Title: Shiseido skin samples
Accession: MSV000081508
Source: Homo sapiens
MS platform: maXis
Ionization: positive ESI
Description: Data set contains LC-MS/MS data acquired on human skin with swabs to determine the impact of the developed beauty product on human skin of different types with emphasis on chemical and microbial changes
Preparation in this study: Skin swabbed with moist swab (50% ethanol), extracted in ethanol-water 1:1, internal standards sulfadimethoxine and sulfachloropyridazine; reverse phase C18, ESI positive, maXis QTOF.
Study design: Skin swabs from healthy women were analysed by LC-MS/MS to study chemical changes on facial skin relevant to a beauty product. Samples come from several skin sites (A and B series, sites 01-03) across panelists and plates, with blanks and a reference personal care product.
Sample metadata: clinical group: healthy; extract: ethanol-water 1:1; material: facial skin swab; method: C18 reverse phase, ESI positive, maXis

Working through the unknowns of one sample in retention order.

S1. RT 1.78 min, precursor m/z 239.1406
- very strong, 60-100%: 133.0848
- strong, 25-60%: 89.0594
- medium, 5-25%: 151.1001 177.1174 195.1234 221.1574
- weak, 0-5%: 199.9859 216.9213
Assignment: Fragments with one fitting formula: 89.0594 C4H9O2+. Commonly read as 89.0594 (polyethylene glycol unit), though other structures fit. Formula candidates: C10H24O4P+, score 0.23; C12H19N2O3+, score 0.09.

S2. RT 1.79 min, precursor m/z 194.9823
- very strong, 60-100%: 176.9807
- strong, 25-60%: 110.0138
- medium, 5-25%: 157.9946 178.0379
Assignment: Likely inorganic or metal-containing ion. A better scan would help confirm this. Estimated probability 0.74.

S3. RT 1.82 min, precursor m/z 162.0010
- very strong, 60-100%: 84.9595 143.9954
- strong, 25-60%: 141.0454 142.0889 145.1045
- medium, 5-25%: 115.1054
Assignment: Likely inorganic or metal-containing ion. A better scan would help confirm this. Estimated probability 0.74.

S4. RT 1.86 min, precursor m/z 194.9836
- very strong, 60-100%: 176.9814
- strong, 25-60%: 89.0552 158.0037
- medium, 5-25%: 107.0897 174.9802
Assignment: Likely inorganic or metal-containing ion. A better scan would help confirm this. Estimated probability 0.65.

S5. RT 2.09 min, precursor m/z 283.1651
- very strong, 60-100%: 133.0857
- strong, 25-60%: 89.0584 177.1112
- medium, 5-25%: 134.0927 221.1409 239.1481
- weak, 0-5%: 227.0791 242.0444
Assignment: Fragments with one fitting formula: 89.0584 C4H9O2+. Commonly read as 89.0584 (polyethylene glycol unit), though other structures fit. Formula candidates: C14H23N2O4+, score 0.27.

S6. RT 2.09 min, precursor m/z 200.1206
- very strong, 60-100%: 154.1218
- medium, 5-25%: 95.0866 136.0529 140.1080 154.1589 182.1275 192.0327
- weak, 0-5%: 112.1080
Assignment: Fragments with one fitting formula: 95.0866 C7H11+.

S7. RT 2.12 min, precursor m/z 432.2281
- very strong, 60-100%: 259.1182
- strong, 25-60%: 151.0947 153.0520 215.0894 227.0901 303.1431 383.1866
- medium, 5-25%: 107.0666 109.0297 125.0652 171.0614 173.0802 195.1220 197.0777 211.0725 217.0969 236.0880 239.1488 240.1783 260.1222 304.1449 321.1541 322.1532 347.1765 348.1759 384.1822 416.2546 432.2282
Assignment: Not annotated.

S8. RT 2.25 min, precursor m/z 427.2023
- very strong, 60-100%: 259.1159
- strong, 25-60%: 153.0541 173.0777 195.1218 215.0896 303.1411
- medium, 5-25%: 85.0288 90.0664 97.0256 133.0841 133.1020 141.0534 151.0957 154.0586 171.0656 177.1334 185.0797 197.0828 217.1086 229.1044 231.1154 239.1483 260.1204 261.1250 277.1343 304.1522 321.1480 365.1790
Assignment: Not annotated.

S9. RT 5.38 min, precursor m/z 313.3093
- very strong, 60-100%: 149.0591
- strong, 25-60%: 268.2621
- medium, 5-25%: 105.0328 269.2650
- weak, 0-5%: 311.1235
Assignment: C20H41O2+; most likely C20H40O2 as [M+H]+. No structure assigned.

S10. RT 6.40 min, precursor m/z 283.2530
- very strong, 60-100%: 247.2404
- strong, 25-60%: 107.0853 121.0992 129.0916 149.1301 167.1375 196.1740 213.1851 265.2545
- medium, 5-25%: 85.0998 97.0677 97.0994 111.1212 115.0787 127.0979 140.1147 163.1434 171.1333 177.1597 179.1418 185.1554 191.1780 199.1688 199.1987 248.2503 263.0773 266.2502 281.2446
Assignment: Not annotated.

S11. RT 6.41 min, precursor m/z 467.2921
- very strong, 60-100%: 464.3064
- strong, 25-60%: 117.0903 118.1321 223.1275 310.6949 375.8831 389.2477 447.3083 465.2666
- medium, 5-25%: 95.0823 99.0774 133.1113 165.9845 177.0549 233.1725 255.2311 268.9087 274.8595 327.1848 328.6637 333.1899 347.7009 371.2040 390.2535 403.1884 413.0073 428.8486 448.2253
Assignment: Precursor loses C6H6 to 389.2477. Fragments with one fitting formula: 118.1321 C5H16N3+.

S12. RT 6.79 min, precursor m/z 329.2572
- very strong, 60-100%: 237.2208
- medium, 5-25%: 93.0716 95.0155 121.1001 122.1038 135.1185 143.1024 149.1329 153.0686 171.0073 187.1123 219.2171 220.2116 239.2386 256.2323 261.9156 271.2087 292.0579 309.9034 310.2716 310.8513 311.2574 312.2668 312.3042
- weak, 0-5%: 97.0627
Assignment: Fragments with one fitting formula: 135.1185 C10H15+, 93.0716 C7H9+. Formula candidates: C21H33N2O+, score 0.09.

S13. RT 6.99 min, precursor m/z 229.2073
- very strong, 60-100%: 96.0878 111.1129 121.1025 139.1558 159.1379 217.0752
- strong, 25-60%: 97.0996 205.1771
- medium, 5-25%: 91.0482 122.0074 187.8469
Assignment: Not annotated.

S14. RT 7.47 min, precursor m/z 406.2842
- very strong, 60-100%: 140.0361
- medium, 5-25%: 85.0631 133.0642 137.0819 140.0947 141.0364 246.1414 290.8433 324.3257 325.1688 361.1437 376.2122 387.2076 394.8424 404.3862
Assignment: Formula candidates: C26H36N3O+, score 0.20.

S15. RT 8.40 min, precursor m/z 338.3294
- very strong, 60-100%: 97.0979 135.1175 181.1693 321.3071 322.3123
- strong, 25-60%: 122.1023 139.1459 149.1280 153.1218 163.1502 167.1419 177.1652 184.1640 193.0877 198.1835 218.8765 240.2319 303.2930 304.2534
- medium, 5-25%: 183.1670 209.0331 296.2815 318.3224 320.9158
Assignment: Precursor loses HF to 318.3224, H2O + NH3 to 303.2930, C3H6 to 296.2815. Fragments with one fitting formula: 135.1175 C10H15+.

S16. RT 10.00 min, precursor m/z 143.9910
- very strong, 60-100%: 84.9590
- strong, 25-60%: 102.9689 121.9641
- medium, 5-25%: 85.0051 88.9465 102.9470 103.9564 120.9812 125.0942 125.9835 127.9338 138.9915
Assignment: Likely inorganic or metal-containing ion. Estimated probability 0.80.
